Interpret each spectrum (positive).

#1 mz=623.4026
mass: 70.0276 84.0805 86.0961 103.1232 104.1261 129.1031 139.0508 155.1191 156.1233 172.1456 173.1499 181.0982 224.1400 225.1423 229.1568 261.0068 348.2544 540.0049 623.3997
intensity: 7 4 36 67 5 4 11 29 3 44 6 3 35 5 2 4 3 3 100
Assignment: By mass alone: 103.1232 C5H15N2+, 86.0961 C5H12N+, 84.0805 C5H10N+. Commonly read as 86.0961 (leucine or isoleucine immonium), though other structures fit. RT = 588 s

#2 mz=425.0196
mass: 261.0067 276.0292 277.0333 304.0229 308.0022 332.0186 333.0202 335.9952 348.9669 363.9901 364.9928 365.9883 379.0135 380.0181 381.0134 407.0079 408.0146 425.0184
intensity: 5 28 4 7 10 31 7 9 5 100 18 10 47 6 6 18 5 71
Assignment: Mass differences fit H2O to 407.0079, CH2O2 to 379.0135. RT = 587 s

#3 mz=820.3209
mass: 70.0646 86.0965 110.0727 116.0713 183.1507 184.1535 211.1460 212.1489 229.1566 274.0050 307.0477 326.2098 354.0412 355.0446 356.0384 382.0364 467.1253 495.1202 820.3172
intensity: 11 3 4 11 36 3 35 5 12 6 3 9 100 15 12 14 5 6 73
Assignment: By mass alone: 116.0713 C5H10NO2+, 70.0646 C4H8N+. RT = 535 s

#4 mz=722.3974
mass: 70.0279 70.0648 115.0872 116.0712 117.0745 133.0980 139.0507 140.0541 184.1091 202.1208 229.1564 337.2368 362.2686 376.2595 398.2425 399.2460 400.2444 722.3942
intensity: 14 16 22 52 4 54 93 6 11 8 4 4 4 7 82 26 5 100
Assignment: By mass alone: 116.0712 C5H10NO2+, 115.0872 C5H11N2O+, 70.0648 C4H8N+, 70.0279 C3H4NO+. Commonly read as 70.0648 (proline immonium), though other structures fit. RT = 575 s

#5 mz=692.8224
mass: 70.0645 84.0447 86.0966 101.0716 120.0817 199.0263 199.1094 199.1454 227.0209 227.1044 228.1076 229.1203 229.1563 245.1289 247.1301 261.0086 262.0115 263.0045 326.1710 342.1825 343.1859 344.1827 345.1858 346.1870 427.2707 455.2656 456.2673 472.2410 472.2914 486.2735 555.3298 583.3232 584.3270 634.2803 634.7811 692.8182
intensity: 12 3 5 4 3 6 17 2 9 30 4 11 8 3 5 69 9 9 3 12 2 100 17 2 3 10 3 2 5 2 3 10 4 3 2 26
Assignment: By mass alone: 86.0966 C5H12N+, 70.0645 C4H8N+. RT = 513 s

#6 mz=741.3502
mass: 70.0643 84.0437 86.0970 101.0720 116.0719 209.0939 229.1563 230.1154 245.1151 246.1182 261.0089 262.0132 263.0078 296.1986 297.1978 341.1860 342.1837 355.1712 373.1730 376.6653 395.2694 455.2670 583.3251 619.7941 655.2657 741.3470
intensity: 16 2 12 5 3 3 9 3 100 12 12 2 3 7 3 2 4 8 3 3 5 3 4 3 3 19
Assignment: By mass alone: 101.0720 C4H9N2O+, 86.0970 C5H12N+, 70.0643 C4H8N+. Commonly read as 70.0643 (proline immonium), though other structures fit. RT = 517 s

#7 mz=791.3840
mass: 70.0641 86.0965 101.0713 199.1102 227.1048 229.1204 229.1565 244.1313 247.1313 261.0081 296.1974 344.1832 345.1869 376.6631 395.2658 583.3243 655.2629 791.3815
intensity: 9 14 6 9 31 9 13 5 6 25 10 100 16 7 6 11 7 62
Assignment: By mass alone: 101.0713 C4H9N2O+, 86.0965 C5H12N+. RT = 536 s

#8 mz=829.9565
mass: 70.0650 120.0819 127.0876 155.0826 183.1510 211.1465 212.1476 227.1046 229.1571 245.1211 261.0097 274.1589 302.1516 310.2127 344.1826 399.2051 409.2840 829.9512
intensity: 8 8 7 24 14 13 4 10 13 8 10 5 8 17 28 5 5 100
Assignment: By mass alone: 120.0819 C8H10N+, 70.0650 C4H8N+. Commonly read as 120.0819 (phenylalanine immonium), 70.0650 (proline immonium), though other structures fit. RT = 506 s

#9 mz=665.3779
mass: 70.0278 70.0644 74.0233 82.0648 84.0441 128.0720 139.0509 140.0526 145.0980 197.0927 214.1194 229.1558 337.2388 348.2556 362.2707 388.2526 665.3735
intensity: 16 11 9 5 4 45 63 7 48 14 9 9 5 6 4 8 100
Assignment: By mass alone: 128.0720 C6H10NO2+, 74.0233 C2H4NO2+, 70.0644 C4H8N+. Commonly read as 70.0644 (proline immonium), though other structures fit. RT = 528 s

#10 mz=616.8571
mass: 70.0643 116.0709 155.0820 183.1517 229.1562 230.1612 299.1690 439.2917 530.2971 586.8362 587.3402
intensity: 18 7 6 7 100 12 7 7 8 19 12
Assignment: By mass alone: 116.0709 C5H10NO2+, 70.0643 C4H8N+. Commonly read as 70.0643 (proline immonium), though other structures fit. RT = 509 s

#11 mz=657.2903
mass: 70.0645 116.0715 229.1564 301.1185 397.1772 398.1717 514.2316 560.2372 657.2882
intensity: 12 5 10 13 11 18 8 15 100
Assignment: Tentative composition C34H42N4NaO8+. This ion alone may not settle the call. RT = 534 s.
Annotated peaks: 657.2882 = precursor; 560.2372 = C29H35N3NaO7+ (loss of C5H7NO); 514.2316 = C28H33N3NaO5+; 116.0715 = C5H10NO2+; 70.0645 = C4H8N+

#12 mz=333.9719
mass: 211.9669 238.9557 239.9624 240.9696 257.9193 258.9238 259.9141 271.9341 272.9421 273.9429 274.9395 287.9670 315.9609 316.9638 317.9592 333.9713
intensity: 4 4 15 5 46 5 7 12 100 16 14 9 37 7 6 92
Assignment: Likely inorganic or metal-containing ion. RT = 492 s

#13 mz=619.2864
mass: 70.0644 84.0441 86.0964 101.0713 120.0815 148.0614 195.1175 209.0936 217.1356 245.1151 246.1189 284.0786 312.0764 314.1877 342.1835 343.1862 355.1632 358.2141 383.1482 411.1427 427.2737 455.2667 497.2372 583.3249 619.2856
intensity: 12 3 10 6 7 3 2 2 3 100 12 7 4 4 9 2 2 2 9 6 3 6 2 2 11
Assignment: By mass alone: 120.0815 C8H10N+, 101.0713 C4H9N2O+, 86.0964 C5H12N+, 70.0644 C4H8N+. RT = 593 s

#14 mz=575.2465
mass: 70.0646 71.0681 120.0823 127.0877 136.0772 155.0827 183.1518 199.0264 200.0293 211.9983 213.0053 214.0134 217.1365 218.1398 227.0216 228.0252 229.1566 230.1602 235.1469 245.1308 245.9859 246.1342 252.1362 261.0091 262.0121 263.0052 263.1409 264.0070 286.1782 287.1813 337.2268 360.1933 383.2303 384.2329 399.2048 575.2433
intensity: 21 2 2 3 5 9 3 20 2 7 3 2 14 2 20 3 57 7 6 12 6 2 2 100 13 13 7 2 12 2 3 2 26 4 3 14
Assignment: By mass alone: 136.0772 C8H10NO+, 70.0646 C4H8N+. Commonly read as 70.0646 (proline immonium), though other structures fit. RT = 493 s

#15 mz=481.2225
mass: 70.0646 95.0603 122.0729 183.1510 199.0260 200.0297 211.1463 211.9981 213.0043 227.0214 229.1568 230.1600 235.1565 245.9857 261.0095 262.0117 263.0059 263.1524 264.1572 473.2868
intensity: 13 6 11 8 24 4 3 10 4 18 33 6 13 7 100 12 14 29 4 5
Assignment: By mass alone: 95.0603 C5H7N2+, 70.0646 C4H8N+. RT = 556 s

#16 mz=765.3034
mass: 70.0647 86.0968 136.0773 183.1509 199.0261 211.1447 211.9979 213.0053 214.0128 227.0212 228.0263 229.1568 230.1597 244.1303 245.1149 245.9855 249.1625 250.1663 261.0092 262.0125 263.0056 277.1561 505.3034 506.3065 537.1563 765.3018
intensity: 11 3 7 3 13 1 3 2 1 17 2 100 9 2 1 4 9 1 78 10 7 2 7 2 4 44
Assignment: By mass alone: 136.0773 C8H10NO+, 70.0647 C4H8N+. RT = 500 s

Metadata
Organism: Burkholderia
Instrument: impact
Run details: strain: Burkholderia cenocepacia J2315; medium: LB; time: 24 h; extract: solid-phase extraction
Study: Burkholderia trimethoprim LB
